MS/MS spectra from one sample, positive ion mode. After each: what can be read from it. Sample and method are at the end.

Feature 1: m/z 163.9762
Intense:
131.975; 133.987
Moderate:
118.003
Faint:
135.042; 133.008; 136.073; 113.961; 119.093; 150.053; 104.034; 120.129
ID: Likely inorganic or metal-containing ion. A better scan would help confirm this. Retention time: 1007 s.

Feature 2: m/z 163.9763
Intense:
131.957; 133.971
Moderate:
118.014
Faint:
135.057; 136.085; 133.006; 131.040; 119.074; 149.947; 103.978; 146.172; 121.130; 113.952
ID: Likely inorganic or metal-containing ion. A better scan would help confirm this. Retention time: 1013 s.

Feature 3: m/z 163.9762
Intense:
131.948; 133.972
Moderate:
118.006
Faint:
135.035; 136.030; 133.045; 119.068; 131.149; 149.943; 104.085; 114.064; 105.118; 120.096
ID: Likely inorganic or metal-containing ion. A better scan would help confirm this. Retention time: 1015 s.

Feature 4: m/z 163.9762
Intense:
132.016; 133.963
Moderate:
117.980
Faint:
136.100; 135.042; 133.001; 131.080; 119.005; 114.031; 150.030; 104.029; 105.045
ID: Likely inorganic or metal-containing ion. A better scan would help confirm this. Retention time: 1021 s.

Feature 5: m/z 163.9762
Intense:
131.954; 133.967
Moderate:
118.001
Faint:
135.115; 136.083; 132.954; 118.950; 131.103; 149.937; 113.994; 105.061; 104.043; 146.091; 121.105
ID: Likely inorganic or metal-containing ion. A better scan would help confirm this. Retention time: 1010 s.

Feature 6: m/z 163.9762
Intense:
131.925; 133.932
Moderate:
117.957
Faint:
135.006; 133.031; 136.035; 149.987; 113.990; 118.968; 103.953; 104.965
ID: Likely inorganic or metal-containing ion. A better scan would help confirm this. Retention time: 1009 s.

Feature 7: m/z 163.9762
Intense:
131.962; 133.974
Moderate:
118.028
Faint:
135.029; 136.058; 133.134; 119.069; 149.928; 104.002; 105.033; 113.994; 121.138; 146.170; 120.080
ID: Likely inorganic or metal-containing ion. A better scan would help confirm this. Retention time: 1011 s.

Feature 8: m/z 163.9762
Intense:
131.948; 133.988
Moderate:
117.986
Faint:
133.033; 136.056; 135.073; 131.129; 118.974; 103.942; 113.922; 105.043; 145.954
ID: Likely inorganic or metal-containing ion. A better scan would help confirm this. Retention time: 1012 s.

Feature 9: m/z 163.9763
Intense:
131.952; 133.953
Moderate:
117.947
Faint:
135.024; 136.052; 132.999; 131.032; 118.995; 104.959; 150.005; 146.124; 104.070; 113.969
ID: Likely inorganic or metal-containing ion. A better scan would help confirm this. Retention time: 1023 s.

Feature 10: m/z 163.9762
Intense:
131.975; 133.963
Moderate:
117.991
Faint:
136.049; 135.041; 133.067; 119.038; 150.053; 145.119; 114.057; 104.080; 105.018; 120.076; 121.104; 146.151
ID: Likely inorganic or metal-containing ion. A better scan would help confirm this. Retention time: 1016 s.

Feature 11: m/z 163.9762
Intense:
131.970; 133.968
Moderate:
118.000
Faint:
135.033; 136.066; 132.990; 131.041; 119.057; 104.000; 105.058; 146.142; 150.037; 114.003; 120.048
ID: Likely inorganic or metal-containing ion. A better scan would help confirm this. Retention time: 1014 s.

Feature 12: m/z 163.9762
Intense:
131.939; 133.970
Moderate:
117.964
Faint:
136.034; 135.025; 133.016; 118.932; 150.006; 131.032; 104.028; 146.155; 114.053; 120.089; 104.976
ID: Likely inorganic or metal-containing ion. A better scan would help confirm this. Retention time: 1020 s.

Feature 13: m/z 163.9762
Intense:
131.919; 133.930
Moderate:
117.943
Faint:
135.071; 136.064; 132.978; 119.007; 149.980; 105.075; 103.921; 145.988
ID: Likely inorganic or metal-containing ion. A better scan would help confirm this. Retention time: 1018 s.

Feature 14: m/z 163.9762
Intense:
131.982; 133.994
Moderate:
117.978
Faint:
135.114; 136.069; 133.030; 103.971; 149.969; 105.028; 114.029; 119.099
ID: Likely inorganic or metal-containing ion. A better scan would help confirm this. Retention time: 1022 s.

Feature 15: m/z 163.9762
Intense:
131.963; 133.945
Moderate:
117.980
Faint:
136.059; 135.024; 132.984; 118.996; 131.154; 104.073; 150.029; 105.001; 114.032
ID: Reads as iron adduct ion (FeC3H8O4+). Retention time: 1019 s.

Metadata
Organism or sample type: Homo sapiens
Acquired on: LTQ Orbitrap Velos (Thermo Scientific)
Study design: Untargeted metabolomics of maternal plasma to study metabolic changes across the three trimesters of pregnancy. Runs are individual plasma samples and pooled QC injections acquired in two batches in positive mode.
Material: maternal plasma
Data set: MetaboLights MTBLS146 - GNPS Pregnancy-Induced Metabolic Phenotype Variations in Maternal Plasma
Keywords: Homo sapiens
